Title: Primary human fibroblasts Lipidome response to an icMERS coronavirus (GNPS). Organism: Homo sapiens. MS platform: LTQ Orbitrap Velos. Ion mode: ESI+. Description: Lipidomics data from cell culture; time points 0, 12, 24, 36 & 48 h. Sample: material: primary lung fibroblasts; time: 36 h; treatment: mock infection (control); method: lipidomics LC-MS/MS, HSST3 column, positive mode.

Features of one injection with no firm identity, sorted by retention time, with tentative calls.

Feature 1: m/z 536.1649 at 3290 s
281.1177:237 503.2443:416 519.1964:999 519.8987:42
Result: Likely siloxane background ion. This scan alone may not settle the call.

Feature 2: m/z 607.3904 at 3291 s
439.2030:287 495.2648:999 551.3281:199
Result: C38H56O4P+; most likely C38H55O4P as [M+H]+. No structure assigned. Class: Organic phosphoric acids and derivatives.
Peak assignments: 439.2030 C26H32O4P+; 495.2648 C30H40O4P+; 551.3281 C34H48O4P+
Chance of each structure for C38H55O4P [M+H]+: CC(C)(C)c1ccc(OP(=O)(Oc2ccc(C(C)(C)C)cc2C(C)(C)C)Oc2ccc(C(C)(C)C)cc2C(C)(C)C)cc1 (in silico): 0.16; (2-tert-butylphenyl) bis(2,4-ditert-butylphenyl) phosphate, CC(C)(C)c1ccc(OP(=O)(Oc2ccccc2C(C)(C)C)Oc2ccc(C(C)(C)C)cc2C(C)(C)C)c(C(C)(C)C)c1: 0.04; other: 0.80

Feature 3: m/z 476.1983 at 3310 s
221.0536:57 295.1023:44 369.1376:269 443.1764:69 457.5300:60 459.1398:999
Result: Likely siloxane background ion. This scan alone may not settle the call.
